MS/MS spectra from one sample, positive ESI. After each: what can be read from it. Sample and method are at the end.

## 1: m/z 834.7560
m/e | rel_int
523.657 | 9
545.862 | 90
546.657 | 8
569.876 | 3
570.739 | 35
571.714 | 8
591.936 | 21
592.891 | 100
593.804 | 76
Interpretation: Tentative composition C52H100NO6+. Much of the strong signal is not assigned to this ion. RT = 1664 s

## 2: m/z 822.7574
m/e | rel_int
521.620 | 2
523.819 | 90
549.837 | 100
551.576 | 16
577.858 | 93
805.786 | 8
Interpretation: Tentative composition C51H100NO6+. A better scan would help confirm this. Much of the strong signal is not assigned to this ion. RT = 1665 s

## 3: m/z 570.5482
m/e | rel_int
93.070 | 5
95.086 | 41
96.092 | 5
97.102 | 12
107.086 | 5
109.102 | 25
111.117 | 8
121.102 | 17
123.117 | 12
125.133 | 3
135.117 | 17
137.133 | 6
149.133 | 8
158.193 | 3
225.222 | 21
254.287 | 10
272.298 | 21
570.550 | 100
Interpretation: Small ions: 149.133 C11H17+, 137.133 C10H17+, 135.117 C10H15+, 125.133 C9H17+, 123.117 C9H15+, 121.102 C9H13+, 111.117 C8H15+, 109.102 C8H13+, 107.086 C8H11+, 97.102 C7H13+, 95.086 C7H11+, 93.070 C7H9+. RT = 1667 s

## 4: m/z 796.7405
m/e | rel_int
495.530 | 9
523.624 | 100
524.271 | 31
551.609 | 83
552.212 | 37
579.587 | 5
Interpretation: Tentative composition C49H98NO6+. RT = 1667 s

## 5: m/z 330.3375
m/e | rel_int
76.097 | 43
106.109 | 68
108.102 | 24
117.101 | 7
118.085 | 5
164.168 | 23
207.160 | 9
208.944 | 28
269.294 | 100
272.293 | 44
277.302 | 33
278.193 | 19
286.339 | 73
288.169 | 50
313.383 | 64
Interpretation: Tentative composition C20H44NO2+. Much of the strong signal is not assigned to this ion. RT = 1671 s

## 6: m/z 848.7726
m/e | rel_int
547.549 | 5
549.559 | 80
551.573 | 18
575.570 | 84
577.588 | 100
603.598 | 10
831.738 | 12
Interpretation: Tentative composition C53H102NO6+. A better scan would help confirm this. RT = 1672 s

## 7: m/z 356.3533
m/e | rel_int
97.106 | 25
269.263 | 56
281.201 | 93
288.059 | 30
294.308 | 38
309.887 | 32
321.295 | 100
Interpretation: Tentative composition C22H46NO2+. Much of the strong signal is not assigned to this ion. RT = 1673 s

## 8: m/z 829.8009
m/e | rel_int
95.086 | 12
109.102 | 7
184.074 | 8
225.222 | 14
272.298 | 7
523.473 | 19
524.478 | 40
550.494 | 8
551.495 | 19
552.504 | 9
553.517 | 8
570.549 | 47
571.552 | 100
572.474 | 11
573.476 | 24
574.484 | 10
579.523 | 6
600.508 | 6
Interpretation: Small ions: 109.102 C8H13+, 95.086 C7H11+. RT = 1673 s

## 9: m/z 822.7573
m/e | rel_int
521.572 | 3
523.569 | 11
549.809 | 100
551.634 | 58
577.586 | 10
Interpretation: Tentative composition C51H100NO6+. A better scan would help confirm this. Much of the strong signal is not assigned to this ion. RT = 1674 s

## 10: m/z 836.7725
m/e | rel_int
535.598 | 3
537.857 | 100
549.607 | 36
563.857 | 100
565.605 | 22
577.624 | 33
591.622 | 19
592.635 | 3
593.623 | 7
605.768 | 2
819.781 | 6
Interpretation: Tentative composition C52H102NO6+. Much of the strong signal is not assigned to this ion. RT = 1675 s

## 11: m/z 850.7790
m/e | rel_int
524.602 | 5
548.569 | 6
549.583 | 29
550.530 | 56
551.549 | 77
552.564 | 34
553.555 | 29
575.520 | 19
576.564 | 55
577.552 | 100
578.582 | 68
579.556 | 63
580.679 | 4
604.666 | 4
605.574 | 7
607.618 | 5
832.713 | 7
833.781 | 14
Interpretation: Tentative composition C53H102NO6+. What was isolated is the M+2 isotope of that ion. RT = 1678 s

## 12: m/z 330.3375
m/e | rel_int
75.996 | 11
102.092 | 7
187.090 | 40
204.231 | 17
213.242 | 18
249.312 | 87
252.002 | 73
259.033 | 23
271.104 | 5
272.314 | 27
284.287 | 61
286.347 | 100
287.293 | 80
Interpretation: Tentative composition C20H44NO2+. Much of the strong signal is not assigned to this ion. RT = 1679 s

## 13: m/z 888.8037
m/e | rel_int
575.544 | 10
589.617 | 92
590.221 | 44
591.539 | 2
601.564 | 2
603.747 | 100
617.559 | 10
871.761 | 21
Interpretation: The ion is C56H106NO6+. A better scan would help confirm this. RT = 1679 s

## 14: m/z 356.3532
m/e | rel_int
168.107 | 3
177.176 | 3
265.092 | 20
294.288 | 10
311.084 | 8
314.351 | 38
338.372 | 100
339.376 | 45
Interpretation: Tentative composition C22H46NO2+. Much of the strong signal is not assigned to this ion. RT = 1681 s

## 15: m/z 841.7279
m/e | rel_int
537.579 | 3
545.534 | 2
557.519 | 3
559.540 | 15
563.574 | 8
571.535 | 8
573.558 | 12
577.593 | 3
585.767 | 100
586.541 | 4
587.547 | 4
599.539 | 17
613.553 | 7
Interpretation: The ion is C52H98NaO6+. A better scan would help confirm this. Much of the strong signal is not assigned to this ion. RT = 1681 s

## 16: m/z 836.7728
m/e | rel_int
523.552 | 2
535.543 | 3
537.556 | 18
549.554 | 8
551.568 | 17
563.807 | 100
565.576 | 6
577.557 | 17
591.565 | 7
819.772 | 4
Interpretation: Tentative composition C52H102NO6+. A better scan would help confirm this. Much of the strong signal is not assigned to this ion. RT = 1683 s

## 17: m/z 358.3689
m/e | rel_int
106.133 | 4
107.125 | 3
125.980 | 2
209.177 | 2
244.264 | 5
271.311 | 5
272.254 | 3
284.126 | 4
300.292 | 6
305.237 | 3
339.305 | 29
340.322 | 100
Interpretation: Tentative composition C22H48NO2+. RT = 1684 s

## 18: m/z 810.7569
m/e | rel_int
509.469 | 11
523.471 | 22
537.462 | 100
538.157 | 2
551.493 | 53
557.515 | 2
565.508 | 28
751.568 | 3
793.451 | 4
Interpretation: The ion is C50H100NO6+. RT = 1686 s

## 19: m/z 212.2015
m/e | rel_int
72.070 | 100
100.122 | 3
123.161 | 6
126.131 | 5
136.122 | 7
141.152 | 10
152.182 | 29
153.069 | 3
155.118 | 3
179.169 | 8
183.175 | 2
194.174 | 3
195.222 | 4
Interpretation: C13H26NO+; most likely C13H25NO as [M+H]+. No structure assigned. Much of the strong signal is not assigned to this ion. RT = 1686 s

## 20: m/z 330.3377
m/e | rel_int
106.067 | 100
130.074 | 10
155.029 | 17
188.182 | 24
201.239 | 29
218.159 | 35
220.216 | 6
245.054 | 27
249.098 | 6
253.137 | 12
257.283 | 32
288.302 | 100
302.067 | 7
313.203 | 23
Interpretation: Tentative composition C20H44NO2+. Much of the strong signal is not assigned to this ion. RT = 1688 s

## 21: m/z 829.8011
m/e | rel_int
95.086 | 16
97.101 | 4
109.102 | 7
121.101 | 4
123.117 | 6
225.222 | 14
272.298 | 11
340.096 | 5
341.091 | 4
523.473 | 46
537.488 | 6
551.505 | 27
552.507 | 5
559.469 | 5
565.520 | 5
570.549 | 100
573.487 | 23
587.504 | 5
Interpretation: Small ions: 123.117 C9H15+, 109.102 C8H13+, 95.086 C7H11+. RT = 1688 s

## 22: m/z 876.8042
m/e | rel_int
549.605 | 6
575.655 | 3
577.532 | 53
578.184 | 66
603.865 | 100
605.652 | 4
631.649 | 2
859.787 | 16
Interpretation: Tentative composition C55H106NO6+. Much of the strong signal is not assigned to this ion. RT = 1690 s

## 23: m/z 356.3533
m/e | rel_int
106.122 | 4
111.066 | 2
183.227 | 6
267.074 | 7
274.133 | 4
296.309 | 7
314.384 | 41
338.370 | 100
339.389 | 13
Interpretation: The ion is C22H46NO2+. Much of the strong signal is not assigned to this ion. RT = 1691 s

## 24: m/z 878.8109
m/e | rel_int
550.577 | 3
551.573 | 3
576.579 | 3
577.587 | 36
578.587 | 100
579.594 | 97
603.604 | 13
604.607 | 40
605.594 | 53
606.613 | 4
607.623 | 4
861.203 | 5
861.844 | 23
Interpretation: Tentative composition C55H106NO6+. What was isolated is the M+2 isotope of that ion. RT = 1692 s

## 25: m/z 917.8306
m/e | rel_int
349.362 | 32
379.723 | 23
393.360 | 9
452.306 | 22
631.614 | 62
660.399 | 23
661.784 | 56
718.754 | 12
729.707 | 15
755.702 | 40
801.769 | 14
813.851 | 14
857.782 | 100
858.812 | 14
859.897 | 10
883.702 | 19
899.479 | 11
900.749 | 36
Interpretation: Tentative composition C57H109N2O6+. This ion alone may not settle the call. RT = 1692 s

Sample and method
Organism: Homo sapiens
Mass spectrometer: LTQ Orbitrap Velos
Study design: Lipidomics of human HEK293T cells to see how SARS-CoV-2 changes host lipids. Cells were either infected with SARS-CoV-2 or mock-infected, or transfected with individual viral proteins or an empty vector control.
Material: cells
Time: 48 h
Strain: HEK293T
Treatment: viral protein M plasmid
Study: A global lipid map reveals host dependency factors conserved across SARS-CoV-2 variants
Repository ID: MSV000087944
